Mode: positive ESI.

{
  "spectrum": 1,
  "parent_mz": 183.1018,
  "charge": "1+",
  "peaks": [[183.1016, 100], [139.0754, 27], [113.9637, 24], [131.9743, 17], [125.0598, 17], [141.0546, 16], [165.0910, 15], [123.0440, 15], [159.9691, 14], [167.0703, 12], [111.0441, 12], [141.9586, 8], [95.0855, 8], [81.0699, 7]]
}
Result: Ion C10H15O3+, likely [M+H]+ of C10H14O3; structure open. Confidence 0.79. Retention time: 4 s.
Structure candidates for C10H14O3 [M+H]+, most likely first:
  Ramulosin, CC1CC2CCCC(O)=C2C(=O)O1 0.10
  something else 0.90
Annotated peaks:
  81.0699 C6H9+ (C4H6O3 lost)
  95.0855 C7H11+ (C3H4O3 lost)
  111.0441 C6H7O2+ (C4H8O lost)
  123.0440 C7H7O2+ (C3H8O lost)
  125.0598 C7H9O2+ (C3H6O lost)
  139.0754 C8H11O2+ (C2H4O lost)
  141.0546 C7H9O3+ (C3H6 lost)
  165.0910 C10H13O2+ (H2O lost)
  167.0703 C9H11O3+ (CH4 lost)
  183.1016 precursor

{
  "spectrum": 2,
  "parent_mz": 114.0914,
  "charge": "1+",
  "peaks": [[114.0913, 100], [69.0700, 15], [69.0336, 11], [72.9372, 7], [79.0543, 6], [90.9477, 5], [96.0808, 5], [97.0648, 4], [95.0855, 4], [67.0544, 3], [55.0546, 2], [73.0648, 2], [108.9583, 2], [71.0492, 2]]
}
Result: Ion C6H12NO+, likely [M+H]+ of C6H11NO; structure open. Confidence 0.73. Retention time: 4 s.
Structure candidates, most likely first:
  Caprolactam, OC1=NCCCCC1 as [M+H]+ 0.23
  1-imino-4-methylpentan-2-one, CC(C)CC(=O)C=N as [M+H]+ 0.04
  Aminocaproic acid, NCCCCCC(=O)O as [M+H-H2O]+ 0.03
  something else 0.70
Annotated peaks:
  55.0546 C4H7+ (C2H5NO lost)
  67.0544 C5H7+ (CH5NO lost)
  69.0336 C4H5O+ (C2H7N lost)
  69.0700 C5H9+ (CH3NO lost)
  71.0492 C4H7O+ (C2H5N lost)
  73.0648 C4H9O+ (C2H3N lost)
  79.0543 C6H7+ (H2O + NH3 lost)
  96.0808 C6H10N+ (H2O lost)
  97.0648 C6H9O+ (NH3 lost)
  114.0913 precursor

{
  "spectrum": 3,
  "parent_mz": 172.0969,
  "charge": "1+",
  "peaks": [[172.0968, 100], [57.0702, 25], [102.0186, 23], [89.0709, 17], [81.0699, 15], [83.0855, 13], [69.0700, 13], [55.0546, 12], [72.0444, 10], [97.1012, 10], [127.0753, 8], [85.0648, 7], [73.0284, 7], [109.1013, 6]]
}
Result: Ion C8H14NO3+, likely [M+H]+ of C8H13NO3; structure open. Confidence 0.83. Retention time: 5 s.
Annotated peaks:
  55.0546 C4H7+ (C4H7NO3 lost)
  57.0702 C4H9+ (C4H5NO3 lost)
  69.0700 C5H9+ (C3H5NO3 lost)
  72.0444 C3H6NO+ (C5H8O2 lost)
  73.0284 C3H5O2+ (C5H9NO lost)
  81.0699 C6H9+ (C2H5NO3 lost)
  83.0855 C6H11+ (C2H3NO3 lost)
  85.0648 C5H9O+ (C3H5NO2 lost)
  97.1012 C7H13+ (CHNO3 lost)
  102.0186 C3H4NO3+ (C5H10 lost)
  127.0753 C7H11O2+ (CH3NO lost)
  172.0968 precursor

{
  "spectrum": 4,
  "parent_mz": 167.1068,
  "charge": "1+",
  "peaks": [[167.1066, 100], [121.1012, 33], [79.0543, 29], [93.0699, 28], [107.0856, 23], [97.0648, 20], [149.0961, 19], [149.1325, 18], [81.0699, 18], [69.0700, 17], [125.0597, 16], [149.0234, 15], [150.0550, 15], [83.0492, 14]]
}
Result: Precursor loses H2O to 149.0961, C3H6 to 125.0597, CH2O2 to 121.1012, C2H4O2 to 107.0856. Low-mass fragments fit 149.0961 C10H13O+, 125.0597 C7H9O2+, 121.1012 C9H13+, 107.0856 C8H11+, 97.0648 C6H9O+, 93.0699 C7H9+, 83.0492 C5H7O+, 81.0699 C6H9+, 79.0543 C6H7+, 69.0700 C5H9+. No formula scored well. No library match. Retention time: 5 s.

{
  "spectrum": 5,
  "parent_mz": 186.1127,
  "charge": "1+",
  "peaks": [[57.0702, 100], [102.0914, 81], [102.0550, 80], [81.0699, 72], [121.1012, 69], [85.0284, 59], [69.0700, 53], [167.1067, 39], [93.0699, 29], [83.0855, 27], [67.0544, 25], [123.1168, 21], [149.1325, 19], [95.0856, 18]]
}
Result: Tentative composition C9H16NO3+. Confidence 0.59. Retention time: 7 s.
Annotated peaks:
  57.0702 C4H9+ (C5H7NO3 lost)
  67.0544 C5H7+ (C4H9NO3 lost)
  69.0700 C5H9+ (C4H7NO3 lost)
  81.0699 C6H9+ (C3H7NO3 lost)
  83.0855 C6H11+ (C3H5NO3 lost)
  85.0284 C4H5O2+ (C5H11NO lost)
  93.0699 C7H9+ (C2H7NO3 lost)
  95.0856 C7H11+ (C2H5NO3 lost)
  102.0550 C4H8NO2+ (C5H8O lost)
  102.0914 C5H12NO+ (C4H4O2 lost)

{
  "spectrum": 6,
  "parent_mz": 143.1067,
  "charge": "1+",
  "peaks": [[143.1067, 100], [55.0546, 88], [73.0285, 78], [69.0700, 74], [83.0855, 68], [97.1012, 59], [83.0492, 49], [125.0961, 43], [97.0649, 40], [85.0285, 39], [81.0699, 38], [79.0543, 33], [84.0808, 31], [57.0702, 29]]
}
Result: Precursor loses H2O to 125.0961, CH2O2 to 97.1012, C2H6O to 97.0649, C2H4O2 to 83.0855. Low-mass fragments fit 125.0961 C8H13O+, 97.1012 C7H13+, 97.0649 C6H9O+, 85.0285 C4H5O2+, 84.0808 C5H10N+, 83.0855 C6H11+, 83.0492 C5H7O+, 81.0699 C6H9+, 73.0285 C3H5O2+, 69.0700 C5H9+, 57.0702 C4H9+, 55.0546 C4H7+. Possible markers: 84.0808 (lysine or pipecolate immonium). No formula scored well. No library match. Retention time: 8 s.

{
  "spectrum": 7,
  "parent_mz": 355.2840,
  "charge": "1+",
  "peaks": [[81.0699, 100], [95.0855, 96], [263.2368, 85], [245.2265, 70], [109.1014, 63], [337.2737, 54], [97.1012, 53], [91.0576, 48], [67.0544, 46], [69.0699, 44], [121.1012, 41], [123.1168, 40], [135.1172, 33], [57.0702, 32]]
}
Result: Ion C21H39O4+, likely [M+H]+ of C21H38O4; structure open. Confidence 0.97. Retention time: 9 s.
Annotated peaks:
  57.0702 C4H9+
  67.0544 C5H7+
  69.0699 C5H9+
  81.0699 C6H9+
  95.0855 C7H11+
  97.1012 C7H13+
  109.1014 C8H13+
  121.1012 C9H13+
  123.1168 C9H15+
  135.1172 C10H15+
  245.2265 C18H29+ (C3H10O4 lost)
  263.2368 C18H31O+ (C3H8O3 lost)
  337.2737 C21H37O3+ (H2O lost)

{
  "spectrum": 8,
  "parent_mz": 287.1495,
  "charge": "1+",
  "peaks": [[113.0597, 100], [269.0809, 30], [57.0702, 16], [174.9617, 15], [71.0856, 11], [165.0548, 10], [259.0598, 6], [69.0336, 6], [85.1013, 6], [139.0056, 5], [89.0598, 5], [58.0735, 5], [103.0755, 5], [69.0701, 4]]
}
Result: [M+H]+ of C14H22O6; best candidate, uncertain: C=C(C)C(=O)OCCOCCOCCOC(=O)C(=C)C. Confidence 0.56. Retention time: 9 s.
Structure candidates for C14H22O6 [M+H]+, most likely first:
  C=C(C)C(=O)OCCOCCOCCOC(=O)C(=C)C 0.56
  something else 0.44
Annotated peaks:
  57.0702 C4H9+
  69.0336 C4H5O+
  69.0701 C5H9+
  71.0856 C5H11+
  85.1013 C6H13+
  89.0598 C4H9O2+ (C10H14O4 lost)
  103.0755 C5H11O2+ (C9H12O4 lost)
  113.0597 C6H9O2+ (C8H14O4 lost)

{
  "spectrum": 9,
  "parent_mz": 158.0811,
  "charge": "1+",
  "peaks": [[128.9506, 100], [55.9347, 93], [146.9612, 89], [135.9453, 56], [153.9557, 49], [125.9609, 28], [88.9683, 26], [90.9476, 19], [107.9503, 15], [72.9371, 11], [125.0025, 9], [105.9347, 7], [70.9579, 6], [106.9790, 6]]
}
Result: Ion formula C7H12NO3+; adduct and structure open. This scan alone may not settle the call. Some main peaks are unassigned, so the spectrum may be mixed. Retention time: 13 s.

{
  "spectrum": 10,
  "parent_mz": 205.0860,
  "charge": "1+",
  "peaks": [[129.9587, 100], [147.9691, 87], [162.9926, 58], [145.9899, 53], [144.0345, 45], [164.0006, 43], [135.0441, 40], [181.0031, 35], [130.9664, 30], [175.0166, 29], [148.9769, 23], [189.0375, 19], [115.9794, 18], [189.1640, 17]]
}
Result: Tentative composition C12H13O3+. This scan alone may not settle the call. Some main peaks are unassigned, so the spectrum may be mixed. Retention time: 13 s.

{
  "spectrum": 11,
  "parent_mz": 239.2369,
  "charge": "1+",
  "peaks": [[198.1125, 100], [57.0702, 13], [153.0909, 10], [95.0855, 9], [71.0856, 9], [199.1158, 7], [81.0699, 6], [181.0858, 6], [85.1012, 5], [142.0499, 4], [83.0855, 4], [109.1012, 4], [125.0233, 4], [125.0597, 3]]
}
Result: Ion formula C16H31O+; adduct and structure open. Some main peaks are unassigned, so the spectrum may be mixed. Retention time: 14 s.

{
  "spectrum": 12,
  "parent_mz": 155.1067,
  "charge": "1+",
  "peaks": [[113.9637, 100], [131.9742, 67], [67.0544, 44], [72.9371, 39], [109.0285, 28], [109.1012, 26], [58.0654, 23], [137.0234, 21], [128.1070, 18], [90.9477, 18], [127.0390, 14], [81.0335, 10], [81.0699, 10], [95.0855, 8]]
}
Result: Ion C9H15O2+, likely [M+H]+ of C9H14O2; structure open. Some main peaks are unassigned, so the spectrum may be mixed. Retention time: 15 s.

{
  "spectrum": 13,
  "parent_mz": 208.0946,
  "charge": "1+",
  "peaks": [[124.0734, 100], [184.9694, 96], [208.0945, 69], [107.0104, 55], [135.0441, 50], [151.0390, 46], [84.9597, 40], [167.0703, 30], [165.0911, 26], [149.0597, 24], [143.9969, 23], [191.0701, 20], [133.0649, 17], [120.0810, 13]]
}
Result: Ion C9H15NNaO3+, likely [M+Na]+ of C9H15NO3; structure open. This ion alone may not settle the call. Confidence 0.76. Retention time: 16 s.
Annotated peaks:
  107.0104 C4H4NaO2+ (C5H11NO lost)
  120.0810 C8H10N+ (CH5NaO3 lost)
  124.0734 C5H11NNaO+ (C4H4O2 lost)
  133.0649 C9H9O+ (H6NNaO2 lost)
  135.0441 C8H7O2+ (CH8NNaO lost)
  149.0597 C9H9O2+ (H6NNaO lost)
  167.0703 C9H11O3+ (H4NNa lost)
  208.0945 precursor

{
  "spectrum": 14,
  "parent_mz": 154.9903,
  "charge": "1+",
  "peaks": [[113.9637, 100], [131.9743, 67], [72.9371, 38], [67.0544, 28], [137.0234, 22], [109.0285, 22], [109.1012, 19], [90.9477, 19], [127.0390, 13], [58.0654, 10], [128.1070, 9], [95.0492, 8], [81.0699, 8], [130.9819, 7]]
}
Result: Probably not a sample metabolite as such: iron adduct ion, FeC4H7N2O+. Confidence 0.95. Retention time: 16 s.

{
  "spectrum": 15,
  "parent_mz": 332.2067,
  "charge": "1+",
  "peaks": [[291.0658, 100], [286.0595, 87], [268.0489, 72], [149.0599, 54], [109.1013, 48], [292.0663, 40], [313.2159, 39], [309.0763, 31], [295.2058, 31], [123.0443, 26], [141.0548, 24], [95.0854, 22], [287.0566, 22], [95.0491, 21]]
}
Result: Tentative composition C16H30NO6+. This scan alone may not settle the call. Retention time: 16 s.

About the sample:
MS platform: Q Exactive
Study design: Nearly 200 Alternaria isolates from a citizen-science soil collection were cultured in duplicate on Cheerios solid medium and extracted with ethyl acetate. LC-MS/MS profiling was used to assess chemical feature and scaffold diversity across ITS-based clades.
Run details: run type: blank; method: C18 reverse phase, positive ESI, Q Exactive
Study: Chemical and Genetic Fungal Diversity
Accession: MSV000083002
